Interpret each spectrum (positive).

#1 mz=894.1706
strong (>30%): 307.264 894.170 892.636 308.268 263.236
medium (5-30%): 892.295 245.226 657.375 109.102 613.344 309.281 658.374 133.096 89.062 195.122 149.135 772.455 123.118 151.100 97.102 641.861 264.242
By mass alone: 133.096 C5H13N2O2+, 123.118 C9H15+, 109.102 C8H13+, 97.102 C7H13+. Formula: undetermined. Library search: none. It comes off at 12.0 min.

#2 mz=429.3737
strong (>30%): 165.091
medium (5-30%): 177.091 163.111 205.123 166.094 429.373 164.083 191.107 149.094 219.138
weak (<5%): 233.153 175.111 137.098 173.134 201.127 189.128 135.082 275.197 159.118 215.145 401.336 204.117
Likely formula C29H48O2 ([M+H]+, ion C29H49O2+). It comes off at 13.2 min.
Peak formulas, by exact mass: 429.373 C29H49O2+ precursor | 233.153 C15H21O2+ | 219.138 C14H19O2+ | 205.123 C13H17O2+ | 191.107 C12H15O2+ | 177.091 C11H13O2+ | 175.111 C12H15O+ | 165.091 C10H13O2+ | 164.083 C10H12O2+• | 163.111 C11H15O+
Chance of each structure for C29H48O2 [M+H]+: 0.30 C=C(C)CCCC(C)CCCC(C)CCCC1(C)CCc2c(C)c(O)c(C)c(C)c2O1 | 0.03 C=C(C)C(CCC(C)CCCC(C)C)CCC1(C)CCc2c(C)c(O)c(C)c(C)c2O1 | 0.67 other

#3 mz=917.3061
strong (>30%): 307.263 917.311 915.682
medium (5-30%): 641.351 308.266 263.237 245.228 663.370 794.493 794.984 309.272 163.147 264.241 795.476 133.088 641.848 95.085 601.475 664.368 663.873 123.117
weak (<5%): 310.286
By mass alone: 163.147 C12H19+, 123.117 C9H15+, 95.085 C7H11+. Formula: undetermined. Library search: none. It comes off at 13.0 min.

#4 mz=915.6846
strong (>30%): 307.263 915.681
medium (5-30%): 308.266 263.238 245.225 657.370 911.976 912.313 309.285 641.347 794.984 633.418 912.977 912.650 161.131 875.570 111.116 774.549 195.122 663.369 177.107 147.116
By mass alone: 147.116 C11H15+, 111.116 C8H15+. Formula: undetermined. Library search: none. It comes off at 12.2 min.

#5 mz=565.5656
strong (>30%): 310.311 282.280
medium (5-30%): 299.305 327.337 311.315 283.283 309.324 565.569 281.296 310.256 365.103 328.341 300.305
Tentatively N-[2-(hexadecanoylamino)ethyl]octadecanamide, CCCCCCCCCCCCCCCCCC(=O)NCCNC(=O)CCCCCCCCCCCCCCC or a related isomer (C36H72N2O2, [M+H]+). It comes off at 13.1 min.
Peak formulas, by exact mass: 565.569 C36H73N2O2+ precursor | 327.337 C20H43N2O+ | 310.311 C20H40NO+ | 299.305 C18H39N2O+ | 282.280 C18H36NO+ | 281.296 C18H37N2+
Chance of each structure for C36H72N2O2 [M+H]+: 0.54 N-[2-(hexadecanoylamino)ethyl]octadecanamide, CCCCCCCCCCCCCCCCCC(=O)NCCNC(=O)CCCCCCCCCCCCCCC | 0.46 other

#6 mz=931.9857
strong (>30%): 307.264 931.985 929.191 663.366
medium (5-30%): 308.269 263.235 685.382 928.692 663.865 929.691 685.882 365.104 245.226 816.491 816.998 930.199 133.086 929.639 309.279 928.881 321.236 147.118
By mass alone: 147.118 C11H15+, 133.086 C6H13O3+. Formula: undetermined. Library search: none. It comes off at 13.1 min.

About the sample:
Source given for the study: food metagenome
Instrument: maXis
Preparation in this study: Standard ethanol extraction of liquid foods; C18 reversed-phase UHPLC on a Bruker maXis Impact, positive polarity data-dependent MS/MS.
Extract: ethanol
Method: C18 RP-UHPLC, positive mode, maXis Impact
Material: Root_beer
Title: GFOP - Food - Plate8 normalLQ
